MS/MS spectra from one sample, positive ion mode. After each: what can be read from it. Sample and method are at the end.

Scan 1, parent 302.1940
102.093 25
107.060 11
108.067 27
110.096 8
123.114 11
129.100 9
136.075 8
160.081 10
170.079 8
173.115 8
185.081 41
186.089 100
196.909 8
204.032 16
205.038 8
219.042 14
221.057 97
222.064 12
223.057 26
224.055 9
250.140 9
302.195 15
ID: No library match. Formula: undetermined. Low-mass fragments fit 102.093 C5H12NO+. Eluted at 0.8 min.

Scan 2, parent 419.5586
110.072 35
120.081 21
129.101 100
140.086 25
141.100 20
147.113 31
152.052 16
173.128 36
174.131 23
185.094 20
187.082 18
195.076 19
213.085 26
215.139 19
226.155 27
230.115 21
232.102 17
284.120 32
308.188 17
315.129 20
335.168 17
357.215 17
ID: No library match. Formula: undetermined. Eluted at 2.8 min.

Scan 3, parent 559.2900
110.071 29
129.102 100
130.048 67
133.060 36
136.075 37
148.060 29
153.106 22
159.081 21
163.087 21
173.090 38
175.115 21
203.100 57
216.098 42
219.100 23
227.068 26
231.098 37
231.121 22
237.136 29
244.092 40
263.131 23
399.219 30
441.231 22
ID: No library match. Formula: undetermined. Eluted at 3.6 min.

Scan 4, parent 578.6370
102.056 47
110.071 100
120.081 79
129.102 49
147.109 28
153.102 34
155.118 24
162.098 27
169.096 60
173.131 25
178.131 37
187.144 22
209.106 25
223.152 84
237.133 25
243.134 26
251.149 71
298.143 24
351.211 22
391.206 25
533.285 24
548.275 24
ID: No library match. Formula: undetermined. Low-mass fragments fit 102.056 C4H8NO2+. Eluted at 3.8 min.

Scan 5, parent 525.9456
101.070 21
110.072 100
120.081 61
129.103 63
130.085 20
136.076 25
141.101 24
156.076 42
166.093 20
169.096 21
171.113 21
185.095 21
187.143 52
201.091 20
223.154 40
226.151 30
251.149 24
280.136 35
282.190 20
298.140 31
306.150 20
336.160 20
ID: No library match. Formula: undetermined. Low-mass fragments fit 101.070 C4H9N2O+. Eluted at 4.3 min.

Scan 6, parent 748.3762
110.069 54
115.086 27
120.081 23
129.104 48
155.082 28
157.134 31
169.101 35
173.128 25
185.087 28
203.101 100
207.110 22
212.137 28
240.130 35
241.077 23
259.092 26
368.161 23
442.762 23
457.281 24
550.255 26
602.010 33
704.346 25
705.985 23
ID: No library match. Formula: undetermined. Low-mass fragments fit 115.086 C5H11N2O+. Eluted at 4.3 min.

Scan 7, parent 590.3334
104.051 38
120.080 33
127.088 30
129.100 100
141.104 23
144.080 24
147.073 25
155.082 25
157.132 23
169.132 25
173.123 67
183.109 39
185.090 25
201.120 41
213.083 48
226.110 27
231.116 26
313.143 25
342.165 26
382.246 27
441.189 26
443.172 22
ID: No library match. Formula: undetermined. Low-mass fragments fit 127.088 C6H11N2O+, 104.051 C7H6N+. Eluted at 4.5 min.

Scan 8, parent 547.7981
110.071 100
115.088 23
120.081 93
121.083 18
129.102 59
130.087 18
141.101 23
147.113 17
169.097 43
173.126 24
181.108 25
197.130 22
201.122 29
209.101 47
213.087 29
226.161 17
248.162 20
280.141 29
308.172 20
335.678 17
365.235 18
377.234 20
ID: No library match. Formula: undetermined. Low-mass fragments fit 130.087 C6H12NO2+. Eluted at 4.5 min.

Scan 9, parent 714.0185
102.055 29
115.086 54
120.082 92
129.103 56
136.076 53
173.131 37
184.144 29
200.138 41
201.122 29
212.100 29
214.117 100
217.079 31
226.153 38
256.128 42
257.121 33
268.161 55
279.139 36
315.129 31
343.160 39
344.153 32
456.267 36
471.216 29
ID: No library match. Formula: undetermined. Low-mass fragments fit 115.086 C5H11N2O+, 102.055 C4H8NO2+. Eluted at 4.5 min.

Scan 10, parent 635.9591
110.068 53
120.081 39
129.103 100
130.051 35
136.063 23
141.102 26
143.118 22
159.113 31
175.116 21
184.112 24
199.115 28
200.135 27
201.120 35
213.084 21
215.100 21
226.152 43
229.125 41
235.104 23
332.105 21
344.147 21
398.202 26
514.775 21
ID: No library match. Formula: undetermined. Eluted at 4.6 min.

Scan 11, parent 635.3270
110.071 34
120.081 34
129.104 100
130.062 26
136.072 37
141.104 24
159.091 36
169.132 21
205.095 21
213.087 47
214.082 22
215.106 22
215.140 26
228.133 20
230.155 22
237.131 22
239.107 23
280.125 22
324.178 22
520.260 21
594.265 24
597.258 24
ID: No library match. Formula: undetermined. Eluted at 4.8 min.

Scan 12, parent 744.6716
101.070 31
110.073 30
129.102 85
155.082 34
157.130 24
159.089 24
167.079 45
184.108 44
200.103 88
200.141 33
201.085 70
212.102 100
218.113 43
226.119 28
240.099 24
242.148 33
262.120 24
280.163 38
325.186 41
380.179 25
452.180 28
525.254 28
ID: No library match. Formula: undetermined. Low-mass fragments fit 101.070 C4H9N2O+. Eluted at 5.2 min.

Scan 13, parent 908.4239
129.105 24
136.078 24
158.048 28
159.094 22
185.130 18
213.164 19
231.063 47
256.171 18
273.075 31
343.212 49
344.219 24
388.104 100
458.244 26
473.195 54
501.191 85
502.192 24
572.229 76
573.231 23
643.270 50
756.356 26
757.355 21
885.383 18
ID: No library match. Formula: undetermined. Eluted at 5.3 min.

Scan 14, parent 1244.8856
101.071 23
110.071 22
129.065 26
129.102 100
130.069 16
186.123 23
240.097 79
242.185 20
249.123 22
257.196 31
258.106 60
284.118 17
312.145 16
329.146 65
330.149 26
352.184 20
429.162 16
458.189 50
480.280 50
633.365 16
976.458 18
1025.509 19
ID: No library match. Formula: undetermined. Low-mass fragments fit 101.071 C4H9N2O+. Eluted at 5.3 min.

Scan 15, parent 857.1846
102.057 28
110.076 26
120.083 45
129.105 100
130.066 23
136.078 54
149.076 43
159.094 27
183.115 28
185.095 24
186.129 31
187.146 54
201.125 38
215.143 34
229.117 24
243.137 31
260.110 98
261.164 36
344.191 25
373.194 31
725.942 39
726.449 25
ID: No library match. Formula: undetermined. Low-mass fragments fit 130.066 C9H8N+. Eluted at 5.4 min.

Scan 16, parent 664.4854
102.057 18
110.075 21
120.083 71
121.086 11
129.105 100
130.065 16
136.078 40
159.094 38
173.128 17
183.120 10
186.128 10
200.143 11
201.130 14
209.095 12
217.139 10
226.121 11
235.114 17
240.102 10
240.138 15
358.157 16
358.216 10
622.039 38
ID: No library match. Formula: undetermined. Low-mass fragments fit 130.065 C9H8N+. Eluted at 5.4 min.

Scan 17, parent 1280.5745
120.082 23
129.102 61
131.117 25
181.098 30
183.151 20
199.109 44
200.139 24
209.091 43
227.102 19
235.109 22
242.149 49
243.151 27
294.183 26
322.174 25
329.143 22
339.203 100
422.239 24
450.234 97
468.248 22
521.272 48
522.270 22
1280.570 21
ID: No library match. Formula: undetermined. Eluted at 5.4 min.

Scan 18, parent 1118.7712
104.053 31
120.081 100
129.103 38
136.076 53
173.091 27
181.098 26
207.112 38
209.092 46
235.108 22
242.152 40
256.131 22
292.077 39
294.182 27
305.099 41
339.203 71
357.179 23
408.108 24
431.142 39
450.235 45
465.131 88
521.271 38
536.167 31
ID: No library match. Formula: undetermined. Eluted at 5.4 min.

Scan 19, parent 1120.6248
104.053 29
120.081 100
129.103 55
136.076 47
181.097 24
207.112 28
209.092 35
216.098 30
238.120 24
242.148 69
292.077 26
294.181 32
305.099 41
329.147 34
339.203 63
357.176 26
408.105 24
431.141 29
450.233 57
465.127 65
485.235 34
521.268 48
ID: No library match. Formula: undetermined. Eluted at 5.4 min.

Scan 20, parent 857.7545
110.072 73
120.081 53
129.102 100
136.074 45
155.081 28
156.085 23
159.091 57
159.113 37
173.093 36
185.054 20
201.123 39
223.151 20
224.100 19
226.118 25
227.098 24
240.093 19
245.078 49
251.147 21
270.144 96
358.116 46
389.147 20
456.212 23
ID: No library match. Formula: undetermined. Eluted at 5.7 min.

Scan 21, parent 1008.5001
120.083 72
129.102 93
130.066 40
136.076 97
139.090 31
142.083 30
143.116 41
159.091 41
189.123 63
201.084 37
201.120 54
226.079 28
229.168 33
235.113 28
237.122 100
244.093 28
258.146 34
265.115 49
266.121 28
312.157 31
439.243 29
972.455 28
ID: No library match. Formula: undetermined. Low-mass fragments fit 130.066 C9H8N+. Eluted at 5.8 min.

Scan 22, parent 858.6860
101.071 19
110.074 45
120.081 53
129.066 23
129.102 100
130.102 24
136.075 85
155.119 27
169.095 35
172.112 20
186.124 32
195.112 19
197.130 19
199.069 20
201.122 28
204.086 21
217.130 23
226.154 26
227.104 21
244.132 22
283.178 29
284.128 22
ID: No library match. Formula: undetermined. Low-mass fragments fit 172.112 C12H14N+, 155.119 C8H15N2O+, 101.071 C4H9N2O+. Eluted at 5.9 min.

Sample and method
Source: Homo sapiens
MS platform: maXis
Material: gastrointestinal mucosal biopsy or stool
Method: aqueous extract, maXis
Study: Human dataset
Accession: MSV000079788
